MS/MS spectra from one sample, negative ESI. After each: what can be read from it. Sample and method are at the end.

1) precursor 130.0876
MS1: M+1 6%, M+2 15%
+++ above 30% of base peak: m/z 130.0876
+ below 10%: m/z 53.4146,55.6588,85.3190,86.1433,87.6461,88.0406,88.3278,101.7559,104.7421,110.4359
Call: Ion formula C6H12NO2-; adduct and structure open. This scan alone may not settle the call. Elutes at 14.5 min. CE 40.

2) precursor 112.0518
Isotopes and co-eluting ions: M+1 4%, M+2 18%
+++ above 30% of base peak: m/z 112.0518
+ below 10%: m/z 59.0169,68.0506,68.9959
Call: Likely formula C4H7N3O ([M-H]-, ion C4H6N3O-). Elutes at 14.6 min. CE 40.

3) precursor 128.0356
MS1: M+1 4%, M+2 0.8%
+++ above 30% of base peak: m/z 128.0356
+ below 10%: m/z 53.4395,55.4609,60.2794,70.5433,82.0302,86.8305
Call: Ion formula C5H6NO3-; adduct and structure open. This scan alone may not settle the call. Elutes at 14.6 min. CE 40.

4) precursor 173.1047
+++ above 30% of base peak: m/z 131.0829 [C5H11N2O2-],154.9478
+ below 10%: m/z 111.0090,155.9476,156.0785,173.1053 [C6H13N4O2- precursor]
Call: [M-H]- of C6H14N4O2, probably Arginine, NC(N)=NCCCC(N)C(=O)O. Likely class: Carboxylic acids and derivatives. The spectrum may be mixed. Elutes at 14.6 min. CE 40.
Chance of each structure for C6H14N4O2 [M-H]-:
- Arginine, NC(N)=NCCCC(N)C(=O)O: 0.79
- other: 0.21

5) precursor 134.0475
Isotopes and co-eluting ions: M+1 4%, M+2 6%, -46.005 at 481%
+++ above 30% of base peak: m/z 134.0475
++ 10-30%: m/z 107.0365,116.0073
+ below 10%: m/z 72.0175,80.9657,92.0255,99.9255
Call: Ion formula C5H4N5-; adduct and structure open. Elutes at 14.7 min. CE 40.

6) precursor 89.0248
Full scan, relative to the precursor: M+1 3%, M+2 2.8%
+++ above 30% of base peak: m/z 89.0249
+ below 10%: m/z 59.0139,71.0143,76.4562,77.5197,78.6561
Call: [M-H]- of C3H6O3; a weak lead is Glyceraldehyde, O=CC(O)CO or something close to it. Elutes at 14.7 min. CE 40.

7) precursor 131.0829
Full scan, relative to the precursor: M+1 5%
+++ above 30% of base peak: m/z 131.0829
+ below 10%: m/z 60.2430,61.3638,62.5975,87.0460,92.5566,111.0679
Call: Ion formula C5H11N2O2-; adduct and structure open. This scan alone may not settle the call. Elutes at 14.7 min. CE 40.

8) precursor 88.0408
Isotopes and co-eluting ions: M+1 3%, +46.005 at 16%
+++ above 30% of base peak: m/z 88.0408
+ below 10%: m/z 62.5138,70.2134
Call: Tentative composition C3H6NO2-. This scan alone may not settle the call. Elutes at 14.7 min. CE 40.

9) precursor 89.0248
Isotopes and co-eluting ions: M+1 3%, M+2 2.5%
+++ above 30% of base peak: m/z 89.0249 [C3H5O3- precursor]
+ below 10%: m/z 59.0137 [C2H3O2-],63.0052,71.0139 [C3H3O2-]
Call: Likely formula C3H6O3 ([M-H]-, ion C3H5O3-). Elutes at 14.9 min. CE 40.
Chance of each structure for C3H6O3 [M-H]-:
- 3-(hydroxymethyl)oxiran-2-ol, OCC1OC1O: 0.25
- 2-(hydroxymethyl)oxiran-2-ol, OCC1(O)CO1: 0.14
- Glyceraldehyde, O=CC(O)CO: 0.11
- other: 0.50

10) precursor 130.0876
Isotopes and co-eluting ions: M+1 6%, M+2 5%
+++ above 30% of base peak: m/z 130.0877 [C6H12NO2- precursor]
+ below 10%: m/z 58.0013,87.0459 [C4H7O2-],88.0406 [C3H6NO2-],116.8521
Call: Likely formula C6H13NO2 ([M-H]-, ion C6H12NO2-). Elutes at 14.9 min. CE 40.
Chance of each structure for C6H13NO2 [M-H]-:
- 2-[methyl(propan-2-yl)amino]acetic acid, CC(C)N(C)CC(=O)O: 0.07
- 2-(propylamino)propanoic acid, CCCNC(C)C(=O)O: 0.04
- other: 0.89

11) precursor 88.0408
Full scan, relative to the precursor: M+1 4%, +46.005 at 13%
+++ above 30% of base peak: m/z 88.0408 [C3H6NO2- precursor]
+ below 10%: m/z 59.0136 [C2H3O2-],81.4539
Call: Likely formula C3H7NO2 ([M-H]-, ion C3H6NO2-). This scan alone may not settle the call. Elutes at 14.9 min. CE 40.
Chance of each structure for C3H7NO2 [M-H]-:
- beta-Alanine, NCCC(=O)O: 0.44
- Alanine, CC(N)C(=O)O: 0.03
- other: 0.53

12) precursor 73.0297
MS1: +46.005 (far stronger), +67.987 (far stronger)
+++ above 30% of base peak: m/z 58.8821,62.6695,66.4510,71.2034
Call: Ion formula C3H5O2-; adduct and structure open. May be an in-source fragment. Much of the strong signal is not assigned to this ion. Elutes at 14.9 min. CE 40.

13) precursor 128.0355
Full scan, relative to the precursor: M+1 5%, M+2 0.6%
+++ above 30% of base peak: m/z 128.0357 [C5H6NO3- precursor]
+ below 10%: m/z 76.9108,85.0299 [C4H5O2-]
Call: Ion formula C5H6NO3-; adduct and structure open. This scan alone may not settle the call. Elutes at 15.0 min. CE 40.

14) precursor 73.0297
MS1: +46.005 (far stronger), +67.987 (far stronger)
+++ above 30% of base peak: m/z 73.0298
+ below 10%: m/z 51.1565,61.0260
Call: Tentative composition C3H5O2-. May be an in-source fragment. Elutes at 15.0 min. CE 40.

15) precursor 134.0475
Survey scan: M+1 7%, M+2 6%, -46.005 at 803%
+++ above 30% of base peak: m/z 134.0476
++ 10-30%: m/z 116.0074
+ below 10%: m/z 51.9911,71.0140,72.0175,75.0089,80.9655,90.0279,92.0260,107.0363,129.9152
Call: Ion formula C5H4N5-; adduct and structure open. Elutes at 15.1 min. CE 40.

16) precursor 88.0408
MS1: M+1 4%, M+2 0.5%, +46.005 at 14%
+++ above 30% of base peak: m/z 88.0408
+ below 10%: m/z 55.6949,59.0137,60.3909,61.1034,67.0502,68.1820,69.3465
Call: Tentative composition C3H6NO2-. This scan alone may not settle the call. Elutes at 15.1 min. CE 40.

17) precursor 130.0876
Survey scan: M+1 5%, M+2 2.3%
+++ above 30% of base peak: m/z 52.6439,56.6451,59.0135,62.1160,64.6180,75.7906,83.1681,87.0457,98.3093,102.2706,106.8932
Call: Likely formula C6H13NO2 ([M-H]-, ion C6H12NO2-). Much of the strong signal is not assigned to this ion. Elutes at 15.1 min. CE 40.

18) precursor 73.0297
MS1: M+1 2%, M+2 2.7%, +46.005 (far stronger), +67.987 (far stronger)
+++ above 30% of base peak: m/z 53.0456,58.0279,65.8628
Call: Ion formula C3H5O2-; adduct and structure open. May be an in-source fragment. Much of the strong signal is not assigned to this ion. Elutes at 15.1 min. CE 40.

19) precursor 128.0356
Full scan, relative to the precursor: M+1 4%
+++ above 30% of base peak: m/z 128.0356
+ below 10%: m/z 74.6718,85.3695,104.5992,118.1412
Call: Ion formula C5H6NO3-; adduct and structure open. This scan alone may not settle the call. Elutes at 15.2 min. CE 40.

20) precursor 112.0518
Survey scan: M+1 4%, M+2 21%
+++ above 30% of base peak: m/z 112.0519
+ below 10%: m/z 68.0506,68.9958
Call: Likely formula C4H7N3O ([M-H]-, ion C4H6N3O-). Elutes at 15.2 min. CE 40.

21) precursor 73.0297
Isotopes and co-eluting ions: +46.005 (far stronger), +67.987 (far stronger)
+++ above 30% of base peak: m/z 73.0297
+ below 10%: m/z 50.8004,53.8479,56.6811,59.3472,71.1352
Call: Ion formula C3H5O2-; adduct and structure open. May be an in-source fragment. Elutes at 15.2 min. CE 40.

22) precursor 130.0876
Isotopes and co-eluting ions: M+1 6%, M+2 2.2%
+++ above 30% of base peak: m/z 130.0878 [C6H12NO2- precursor]
+ below 10%: m/z 88.0410 [C3H6NO2-],109.9156
Call: Likely formula C6H13NO2 ([M-H]-, ion C6H12NO2-). This scan alone may not settle the call. Elutes at 15.3 min. CE 40.

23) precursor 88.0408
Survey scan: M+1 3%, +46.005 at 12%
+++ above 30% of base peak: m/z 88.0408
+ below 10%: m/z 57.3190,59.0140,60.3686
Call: Ion formula C3H6NO2-; adduct and structure open. This scan alone may not settle the call. Elutes at 15.3 min. CE 40.

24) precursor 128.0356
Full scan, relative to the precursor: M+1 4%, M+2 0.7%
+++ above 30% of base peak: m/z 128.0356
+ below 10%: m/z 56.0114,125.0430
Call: Ion formula C5H6NO3-; adduct and structure open. This scan alone may not settle the call. Elutes at 15.3 min. CE 40.

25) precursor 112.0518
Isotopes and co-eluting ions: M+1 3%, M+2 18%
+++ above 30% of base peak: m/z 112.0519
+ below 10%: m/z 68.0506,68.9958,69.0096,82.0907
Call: Tentative composition C4H6N3O-. Elutes at 15.4 min. CE 40.

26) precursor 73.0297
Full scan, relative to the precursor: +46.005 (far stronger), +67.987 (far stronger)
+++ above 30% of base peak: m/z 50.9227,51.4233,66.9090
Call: Ion formula C3H5O2-; adduct and structure open. May be an in-source fragment. Much of the strong signal is not assigned to this ion. Elutes at 15.4 min. CE 40.

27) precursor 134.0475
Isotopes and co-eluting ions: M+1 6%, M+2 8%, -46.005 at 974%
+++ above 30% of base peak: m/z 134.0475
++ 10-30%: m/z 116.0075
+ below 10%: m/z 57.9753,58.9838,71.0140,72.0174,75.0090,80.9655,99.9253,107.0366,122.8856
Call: Ion formula C5H4N5-; adduct and structure open. Elutes at 15.5 min. CE 40.

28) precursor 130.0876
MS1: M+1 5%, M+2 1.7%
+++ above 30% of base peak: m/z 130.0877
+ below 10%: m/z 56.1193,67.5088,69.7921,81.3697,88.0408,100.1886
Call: Ion formula C6H12NO2-; adduct and structure open. This scan alone may not settle the call. Elutes at 15.5 min. CE 40.

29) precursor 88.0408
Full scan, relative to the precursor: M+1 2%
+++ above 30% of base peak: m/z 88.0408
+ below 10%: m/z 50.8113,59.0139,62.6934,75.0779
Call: Tentative composition C3H6NO2-. This scan alone may not settle the call. Elutes at 15.5 min. CE 40.

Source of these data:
Organism or sample type: Mus musculus
MS platform: Thermo Q Exactive Plus Orbitrap
Preparation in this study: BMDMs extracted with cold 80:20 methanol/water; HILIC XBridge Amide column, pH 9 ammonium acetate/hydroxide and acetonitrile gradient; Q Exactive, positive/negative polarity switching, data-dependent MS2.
Dose: 20 ng/mL
Time: 16 hours
Treatment: IL-4
Material: bone marrow-derived macrophages
Genotype: wild type
Study: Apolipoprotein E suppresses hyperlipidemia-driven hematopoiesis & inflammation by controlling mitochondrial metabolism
